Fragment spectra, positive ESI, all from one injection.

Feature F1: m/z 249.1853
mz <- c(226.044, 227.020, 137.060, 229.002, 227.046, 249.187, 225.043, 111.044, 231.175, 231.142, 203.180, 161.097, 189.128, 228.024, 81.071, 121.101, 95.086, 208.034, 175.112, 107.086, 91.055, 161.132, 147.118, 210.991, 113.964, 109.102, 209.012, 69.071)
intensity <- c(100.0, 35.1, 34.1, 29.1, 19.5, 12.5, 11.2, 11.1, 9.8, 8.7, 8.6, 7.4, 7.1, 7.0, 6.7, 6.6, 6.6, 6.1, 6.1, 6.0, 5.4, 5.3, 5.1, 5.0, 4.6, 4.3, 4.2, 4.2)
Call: Ion formula C16H25O2+; adduct and structure open. Some main peaks are unassigned, so the spectrum may be mixed. Retention time: 754 s.

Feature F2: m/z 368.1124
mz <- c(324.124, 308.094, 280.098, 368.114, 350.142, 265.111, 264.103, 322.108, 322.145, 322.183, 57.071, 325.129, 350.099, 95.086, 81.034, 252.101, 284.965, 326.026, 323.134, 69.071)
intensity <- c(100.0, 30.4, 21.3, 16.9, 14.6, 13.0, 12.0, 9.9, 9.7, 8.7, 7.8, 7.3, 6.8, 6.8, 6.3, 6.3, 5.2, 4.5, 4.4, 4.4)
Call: Tentative composition C20H18NO6+. Retention time: 753 s.
Peaks: 368.114 C20H18NO6+ (precursor); 324.124 C19H18NO4+ (loss of CO2); 322.108 C19H16NO4+ (loss of CH2O2); 308.094 C18H14NO4+ (loss of C2H4O2); 280.098 C17H14NO3+ (loss of C3H4O3); 265.111 C17H15NO2+•; 264.103 C17H14NO2+; 95.086 C7H11+; 81.034 C5H5O+; 69.071 C5H9+; 57.071 C4H9+

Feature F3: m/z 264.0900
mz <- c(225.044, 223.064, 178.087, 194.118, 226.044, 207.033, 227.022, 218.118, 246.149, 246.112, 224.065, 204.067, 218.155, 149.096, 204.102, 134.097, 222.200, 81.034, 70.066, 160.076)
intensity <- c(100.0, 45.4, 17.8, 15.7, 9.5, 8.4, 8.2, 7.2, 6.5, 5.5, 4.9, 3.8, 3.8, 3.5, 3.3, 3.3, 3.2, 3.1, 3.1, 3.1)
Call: Reads as siloxane background ion. Retention time: 751 s.

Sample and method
Source given for the study: cereal vinegar sediment (food)
Acquired on: Q Exactive HF-X
Extract: 80% methanol
Material: cereal vinegar sediment
Method: positive mode, HSS T3, Q Exactive HF-X
Data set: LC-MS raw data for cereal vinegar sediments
